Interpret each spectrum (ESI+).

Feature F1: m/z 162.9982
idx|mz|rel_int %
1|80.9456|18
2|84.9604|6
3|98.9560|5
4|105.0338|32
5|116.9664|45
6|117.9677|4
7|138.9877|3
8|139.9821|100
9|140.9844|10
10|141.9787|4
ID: Reads as inorganic or metal-containing ion. RT 168 s.

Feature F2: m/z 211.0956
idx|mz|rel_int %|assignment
1|81.0710|7|C6H9+
2|83.0227|12|
3|91.0557|43|
4|93.0708|10|C7H9+
5|95.0869|19|C7H11+
6|99.0456|18|
7|99.9885|19|
8|105.0339|69|C7H5O+
9|109.1025|7|C8H13+
10|117.9992|19|
11|133.1023|8|C10H13+
12|135.0814|9|C9H11O+
13|149.0597|100|C9H9O2+
14|150.0656|7|
15|153.0925|7|C9H13O2+
16|188.9703|7|
17|206.9812|12|
18|211.0979|16|C11H15O4+ (precursor)
ID: [M+H]+ of C11H14O4; a weak lead is 2-(2-Hydroxyethoxy)ethyl benzoate, O=C(OCCOCCO)c1ccccc1 or something close to it. Likely class: Benzene and substituted derivatives. RT 167 s.
Candidates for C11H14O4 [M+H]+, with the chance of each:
- 2-(2-Hydroxyethoxy)ethyl benzoate, O=C(OCCOCCO)c1ccccc1, p=0.41
- something else, p=0.59

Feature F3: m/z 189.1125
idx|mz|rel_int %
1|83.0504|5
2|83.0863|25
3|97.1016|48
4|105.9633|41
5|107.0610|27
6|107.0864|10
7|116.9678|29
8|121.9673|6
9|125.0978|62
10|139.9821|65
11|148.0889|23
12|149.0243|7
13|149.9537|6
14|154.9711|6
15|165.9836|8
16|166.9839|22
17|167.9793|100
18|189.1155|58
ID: Mass differences fit CH2O2 + H2O to 125.0978. Small ions: 107.0610 C6H7N2+, 97.1016 C7H13+, 83.0863 C6H11+. RT 172 s.

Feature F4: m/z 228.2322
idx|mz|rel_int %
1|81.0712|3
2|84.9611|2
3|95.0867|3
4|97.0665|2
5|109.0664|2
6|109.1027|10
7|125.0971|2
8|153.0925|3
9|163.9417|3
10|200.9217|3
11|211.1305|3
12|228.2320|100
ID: Best ion formula, uncertain: C14H30NO+. RT 170 s.

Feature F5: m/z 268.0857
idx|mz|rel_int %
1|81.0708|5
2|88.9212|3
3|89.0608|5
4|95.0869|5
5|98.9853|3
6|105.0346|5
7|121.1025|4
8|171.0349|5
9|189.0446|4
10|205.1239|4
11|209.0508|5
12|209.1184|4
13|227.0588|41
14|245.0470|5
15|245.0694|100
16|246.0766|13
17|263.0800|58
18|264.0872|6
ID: Small ions: 89.0608 C4H9O2+, 81.0708 C6H9+. RT 173 s.

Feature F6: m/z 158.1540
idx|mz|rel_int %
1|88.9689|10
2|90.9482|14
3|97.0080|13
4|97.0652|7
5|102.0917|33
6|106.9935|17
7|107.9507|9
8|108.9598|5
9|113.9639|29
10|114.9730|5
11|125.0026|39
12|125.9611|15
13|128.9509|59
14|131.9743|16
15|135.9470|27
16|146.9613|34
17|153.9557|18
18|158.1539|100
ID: Best ion formula, uncertain: C9H20NO+. Much of the strong signal is not assigned to this ion. RT 173 s.

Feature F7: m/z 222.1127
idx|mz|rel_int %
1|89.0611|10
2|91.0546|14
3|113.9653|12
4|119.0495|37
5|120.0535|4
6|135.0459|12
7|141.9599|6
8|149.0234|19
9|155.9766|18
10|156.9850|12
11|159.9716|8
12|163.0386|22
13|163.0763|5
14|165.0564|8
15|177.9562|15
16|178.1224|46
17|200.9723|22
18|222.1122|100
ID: The ion is C12H16NO3+. RT 165 s.

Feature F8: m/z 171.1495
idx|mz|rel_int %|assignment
1|79.0549|18|C6H7+
2|81.0704|17|C6H9+
3|83.0498|8|C5H7O+
4|83.0861|65|C6H11+
5|88.9531|13|
6|89.0715|62|C3H9N2O+
7|97.1016|100|C7H13+
8|98.1060|8|
9|107.0859|24|C8H11+
10|107.9520|7|
11|122.0210|8|
12|125.0963|34|C8H13O+
13|125.9626|11|
14|130.0616|8|
15|130.9666|17|
16|148.9770|51|
17|150.0140|17|
18|171.1491|88|C9H19N2O+ (precursor)
ID: Best ion formula, uncertain: C9H19N2O+. RT 170 s.
Candidates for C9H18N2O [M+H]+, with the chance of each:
- 1-Cyclohexyl-3-ethylurea, CCNC(=O)NC1CCCCC1, p=0.23
- something else, p=0.77

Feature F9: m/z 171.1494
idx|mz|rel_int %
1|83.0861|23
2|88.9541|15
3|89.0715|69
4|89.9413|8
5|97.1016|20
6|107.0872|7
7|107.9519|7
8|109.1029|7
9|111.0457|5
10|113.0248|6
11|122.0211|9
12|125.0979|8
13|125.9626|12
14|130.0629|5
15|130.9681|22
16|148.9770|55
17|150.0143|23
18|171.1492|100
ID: Ion C9H19N2O+, likely [M+H]+ of C9H18N2O; structure open. RT 175 s.

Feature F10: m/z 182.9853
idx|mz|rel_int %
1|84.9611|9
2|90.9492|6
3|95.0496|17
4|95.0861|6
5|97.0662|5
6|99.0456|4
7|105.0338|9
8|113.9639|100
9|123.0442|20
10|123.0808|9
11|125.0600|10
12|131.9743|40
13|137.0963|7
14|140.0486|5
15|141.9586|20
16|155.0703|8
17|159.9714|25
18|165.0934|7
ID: Likely iron adduct ion: FeC5H7N2O2+. A better scan would help confirm this. RT 166 s.

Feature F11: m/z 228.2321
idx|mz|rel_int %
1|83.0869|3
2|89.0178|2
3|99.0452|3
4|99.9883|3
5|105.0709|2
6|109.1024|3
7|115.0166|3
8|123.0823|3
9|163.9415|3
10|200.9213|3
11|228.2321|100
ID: Best ion formula, uncertain: C14H30NO+. A better scan would help confirm this. RT 164 s.

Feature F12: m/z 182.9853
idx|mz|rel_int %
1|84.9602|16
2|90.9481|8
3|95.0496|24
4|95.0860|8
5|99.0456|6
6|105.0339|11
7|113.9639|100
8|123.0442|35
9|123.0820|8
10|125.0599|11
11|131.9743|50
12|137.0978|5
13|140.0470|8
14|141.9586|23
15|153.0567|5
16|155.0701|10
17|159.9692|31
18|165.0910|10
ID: Likely iron adduct ion: FeC5H7N2O2+. RT 172 s.

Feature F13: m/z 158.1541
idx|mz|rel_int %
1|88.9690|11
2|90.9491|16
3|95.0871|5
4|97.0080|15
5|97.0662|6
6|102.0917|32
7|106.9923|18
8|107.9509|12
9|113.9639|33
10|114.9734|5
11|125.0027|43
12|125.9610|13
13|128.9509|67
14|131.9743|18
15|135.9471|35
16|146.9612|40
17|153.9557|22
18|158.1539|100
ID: Best ion formula, uncertain: C9H20NO+. Much of the strong signal is not assigned to this ion. RT 168 s.

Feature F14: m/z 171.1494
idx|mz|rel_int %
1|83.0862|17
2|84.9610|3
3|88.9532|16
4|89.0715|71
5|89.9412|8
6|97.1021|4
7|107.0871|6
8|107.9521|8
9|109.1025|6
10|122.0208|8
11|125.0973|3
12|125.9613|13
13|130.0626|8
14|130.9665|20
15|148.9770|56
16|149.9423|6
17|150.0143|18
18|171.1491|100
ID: Best ion formula, uncertain: C9H19N2O+. RT 164 s.

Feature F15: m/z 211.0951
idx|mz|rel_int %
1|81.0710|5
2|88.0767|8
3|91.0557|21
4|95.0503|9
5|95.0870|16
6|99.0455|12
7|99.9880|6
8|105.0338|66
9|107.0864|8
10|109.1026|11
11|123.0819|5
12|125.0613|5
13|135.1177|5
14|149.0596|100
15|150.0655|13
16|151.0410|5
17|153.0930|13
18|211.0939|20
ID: Best ion formula, uncertain: C9H16NaO4+. A better scan would help confirm this. RT 172 s.

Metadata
Listed for the study as a whole: Homo sapiens, environmental samples
Acquired on: Orbitrap (Q-Exactive)
Study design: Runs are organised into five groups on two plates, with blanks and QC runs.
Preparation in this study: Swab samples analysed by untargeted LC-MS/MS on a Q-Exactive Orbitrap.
Material: swab
